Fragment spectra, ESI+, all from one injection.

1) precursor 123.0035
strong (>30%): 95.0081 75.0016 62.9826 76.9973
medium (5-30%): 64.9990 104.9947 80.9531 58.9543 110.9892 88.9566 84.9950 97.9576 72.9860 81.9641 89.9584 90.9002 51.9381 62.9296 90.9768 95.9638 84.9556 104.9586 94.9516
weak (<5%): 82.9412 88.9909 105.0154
Losses from the precursor: CO to 95.0081, CH2O2 to 76.9973, C2H4O2 to 62.9826. Retention 1108 s.

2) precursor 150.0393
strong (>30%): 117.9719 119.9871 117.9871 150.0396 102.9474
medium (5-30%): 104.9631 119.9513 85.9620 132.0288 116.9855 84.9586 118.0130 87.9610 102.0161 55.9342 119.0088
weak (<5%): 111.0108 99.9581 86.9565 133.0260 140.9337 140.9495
Losses from the precursor: H2O to 132.0288, CH4O to 118.0130. Retention 1105 s.

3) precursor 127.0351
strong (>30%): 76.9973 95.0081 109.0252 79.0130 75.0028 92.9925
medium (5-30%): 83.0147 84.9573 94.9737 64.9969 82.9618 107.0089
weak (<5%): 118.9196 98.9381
Likely magnesium adduct ion: MgC3H7N2O2+. (p = 0.71). Retention 1118 s.

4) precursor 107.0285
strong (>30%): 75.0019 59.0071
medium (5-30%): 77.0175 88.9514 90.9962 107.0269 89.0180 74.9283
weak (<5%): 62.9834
Losses from the precursor: H2O to 89.0180, CH2O to 77.0175, CH4O to 75.0019. Retention 1114 s.

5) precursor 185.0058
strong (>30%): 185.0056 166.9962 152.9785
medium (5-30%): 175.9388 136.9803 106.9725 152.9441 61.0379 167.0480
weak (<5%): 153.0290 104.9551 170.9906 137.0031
Reads as inorganic or metal-containing ion. This scan alone may not settle the call. (p = 0.77). Retention 1126 s.

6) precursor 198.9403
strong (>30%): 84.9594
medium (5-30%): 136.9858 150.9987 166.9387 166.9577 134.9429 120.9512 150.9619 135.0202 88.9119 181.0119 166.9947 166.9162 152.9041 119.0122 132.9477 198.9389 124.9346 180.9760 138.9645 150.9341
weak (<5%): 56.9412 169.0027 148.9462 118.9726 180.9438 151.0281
Reads as inorganic or metal-containing ion. This scan alone may not settle the call. (p = 0.76). Retention 1114 s.

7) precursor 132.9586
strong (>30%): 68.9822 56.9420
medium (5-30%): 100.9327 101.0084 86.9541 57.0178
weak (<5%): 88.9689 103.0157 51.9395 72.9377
Reads as inorganic or metal-containing ion. (p = 0.80). Retention 1105 s.

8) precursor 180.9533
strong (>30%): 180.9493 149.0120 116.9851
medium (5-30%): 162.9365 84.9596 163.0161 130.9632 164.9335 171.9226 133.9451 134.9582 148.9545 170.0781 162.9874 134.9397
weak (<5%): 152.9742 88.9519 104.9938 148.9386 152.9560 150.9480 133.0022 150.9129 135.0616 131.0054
Reads as inorganic or metal-containing ion. (p = 0.80). Retention 1110 s.

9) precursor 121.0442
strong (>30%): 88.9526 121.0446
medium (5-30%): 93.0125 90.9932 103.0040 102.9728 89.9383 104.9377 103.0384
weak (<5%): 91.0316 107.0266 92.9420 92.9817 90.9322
Losses from the precursor: C2H4 to 93.0125. Retention 1104 s.

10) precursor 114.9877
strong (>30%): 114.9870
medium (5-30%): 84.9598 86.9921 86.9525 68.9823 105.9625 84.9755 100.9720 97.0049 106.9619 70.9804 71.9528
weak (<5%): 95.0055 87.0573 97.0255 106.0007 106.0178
Reads as inorganic or metal-containing ion. (p = 0.80). Retention 1110 s.

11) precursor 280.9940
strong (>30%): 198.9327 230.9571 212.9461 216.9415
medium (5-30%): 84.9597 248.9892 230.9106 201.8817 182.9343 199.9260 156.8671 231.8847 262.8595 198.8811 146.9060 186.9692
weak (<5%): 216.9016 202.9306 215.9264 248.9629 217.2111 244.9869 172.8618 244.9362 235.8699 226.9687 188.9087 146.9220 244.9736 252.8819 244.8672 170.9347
Reads as inorganic or metal-containing ion. (p = 0.80). Retention 1125 s.

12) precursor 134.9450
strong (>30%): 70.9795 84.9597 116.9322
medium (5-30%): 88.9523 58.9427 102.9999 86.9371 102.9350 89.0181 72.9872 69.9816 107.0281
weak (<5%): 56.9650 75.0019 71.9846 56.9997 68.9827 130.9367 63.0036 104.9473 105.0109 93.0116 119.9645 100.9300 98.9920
Reads as inorganic or metal-containing ion. (p = 0.80). Retention 1112 s.

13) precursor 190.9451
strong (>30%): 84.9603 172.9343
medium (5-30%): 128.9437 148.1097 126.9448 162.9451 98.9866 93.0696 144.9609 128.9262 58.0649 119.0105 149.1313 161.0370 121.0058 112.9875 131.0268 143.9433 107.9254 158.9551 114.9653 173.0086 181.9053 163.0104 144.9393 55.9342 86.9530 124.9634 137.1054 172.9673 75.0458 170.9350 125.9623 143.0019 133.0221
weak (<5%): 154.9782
Losses from the precursor: H2O to 172.9343. Retention 1107 s.

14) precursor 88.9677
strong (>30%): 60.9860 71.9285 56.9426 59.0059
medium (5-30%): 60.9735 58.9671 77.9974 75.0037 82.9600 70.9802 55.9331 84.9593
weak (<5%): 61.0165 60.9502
Reads as inorganic or metal-containing ion. (p = 0.80). Retention 1116 s.

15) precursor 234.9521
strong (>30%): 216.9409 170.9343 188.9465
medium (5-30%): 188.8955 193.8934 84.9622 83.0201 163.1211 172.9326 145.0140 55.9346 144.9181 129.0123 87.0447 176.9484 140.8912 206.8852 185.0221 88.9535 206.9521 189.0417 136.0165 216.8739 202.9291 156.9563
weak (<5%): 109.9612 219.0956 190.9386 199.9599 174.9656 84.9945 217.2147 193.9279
Losses from the precursor: H2O to 216.9409, CH2O2 to 188.9465, CH2O2 + H2O to 170.9343. Retention 1122 s.

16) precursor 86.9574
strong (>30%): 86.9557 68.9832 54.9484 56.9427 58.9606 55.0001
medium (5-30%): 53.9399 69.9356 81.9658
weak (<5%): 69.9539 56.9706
Reads as inorganic or metal-containing ion. (p = 0.80). Retention 1110 s.

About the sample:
MS platform: 6545 Q-TOF LC/MS
Run type: blank
Title: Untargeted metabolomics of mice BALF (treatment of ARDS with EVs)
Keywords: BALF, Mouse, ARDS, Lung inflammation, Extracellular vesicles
